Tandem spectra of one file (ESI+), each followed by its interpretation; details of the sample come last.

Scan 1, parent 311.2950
83.0846:19 95.0842:15 97.1019:22[C7H13+] 105.0702:9[C8H9+] 107.0858:18[C8H11+] 109.1019:9[C8H13+] 121.1006:16[C9H13+] 123.1140:9 125.0956:11[C8H13O+] 125.1297:14 137.1314:26 143.1064:12[C8H15O2+] 149.1337:24[C11H17+] 163.1496:16 213.1834:15 245.2280:22[C18H29+] 247.2420:50[C18H31+] 263.2380:32[C18H31O+] 264.2423:9 265.2552:72 266.2534:10 311.2947:100[C20H39O2+ (precursor)]
The ion is C20H39O2+. Class: Fatty Acyls. Confidence 1.00. Elutes at 1.6 min.

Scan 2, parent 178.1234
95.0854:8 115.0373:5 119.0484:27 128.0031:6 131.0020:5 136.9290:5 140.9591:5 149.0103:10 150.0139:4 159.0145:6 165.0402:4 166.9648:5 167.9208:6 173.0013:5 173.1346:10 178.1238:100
Ion formula probably C11H16NO+. Elutes at 1.6 min.

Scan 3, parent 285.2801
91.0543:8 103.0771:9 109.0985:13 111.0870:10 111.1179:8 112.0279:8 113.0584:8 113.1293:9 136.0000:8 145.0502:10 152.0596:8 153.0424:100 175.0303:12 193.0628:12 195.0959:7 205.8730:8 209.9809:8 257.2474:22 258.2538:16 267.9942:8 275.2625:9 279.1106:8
Ion formula probably C18H37O2+. Some main peaks are unassigned, so the spectrum may be mixed. Elutes at 1.6 min.

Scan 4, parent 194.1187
93.0689:3 107.0277:3 107.0459:2 131.0033:2 133.0901:4 135.0434:32[C8H7O2+] 136.0462:2 144.9582:3 146.0807:5 148.9881:2 151.0589:2 164.9869:8 171.0622:2 174.9728:3 176.9609:2 176.9830:2 177.0074:2 180.0862:3 182.1307:3 187.1049:2 192.1295:7 194.1185:100[C11H16NO2+ (precursor)]
The ion is C11H16NO2+. This scan alone may not settle the call. Confidence 0.91. Elutes at 1.6 min.

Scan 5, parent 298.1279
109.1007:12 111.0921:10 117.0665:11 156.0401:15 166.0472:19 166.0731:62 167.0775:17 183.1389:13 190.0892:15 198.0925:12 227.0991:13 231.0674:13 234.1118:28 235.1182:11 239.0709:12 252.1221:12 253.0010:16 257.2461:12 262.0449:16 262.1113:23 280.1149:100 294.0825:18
The ion is C14H20NO6+. This scan alone may not settle the call. Elutes at 1.7 min.

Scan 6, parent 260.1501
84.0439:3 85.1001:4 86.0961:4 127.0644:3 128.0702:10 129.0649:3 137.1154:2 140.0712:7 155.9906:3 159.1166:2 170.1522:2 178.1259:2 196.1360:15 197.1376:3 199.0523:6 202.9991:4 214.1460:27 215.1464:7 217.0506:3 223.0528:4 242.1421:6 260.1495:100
Ion C12H22NO5+, likely [M+H]+ of C12H21NO5; structure open. Elutes at 1.7 min.

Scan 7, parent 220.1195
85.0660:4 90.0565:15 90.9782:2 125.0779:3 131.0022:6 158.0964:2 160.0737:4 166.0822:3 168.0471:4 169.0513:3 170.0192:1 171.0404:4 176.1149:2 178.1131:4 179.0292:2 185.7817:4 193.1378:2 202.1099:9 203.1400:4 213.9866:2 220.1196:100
The ion is C9H18NO5+. This scan alone may not settle the call. Elutes at 1.7 min.

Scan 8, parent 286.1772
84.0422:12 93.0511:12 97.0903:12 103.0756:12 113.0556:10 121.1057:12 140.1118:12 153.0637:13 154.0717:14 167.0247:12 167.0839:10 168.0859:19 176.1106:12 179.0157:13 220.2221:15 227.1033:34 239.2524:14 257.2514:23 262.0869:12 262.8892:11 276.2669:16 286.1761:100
Ion formula probably C13H24N3O4+. This scan alone may not settle the call. Some main peaks are unassigned, so the spectrum may be mixed. Elutes at 1.7 min.

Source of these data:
Species: Mus musculus
Acquired on: maXis
Preparation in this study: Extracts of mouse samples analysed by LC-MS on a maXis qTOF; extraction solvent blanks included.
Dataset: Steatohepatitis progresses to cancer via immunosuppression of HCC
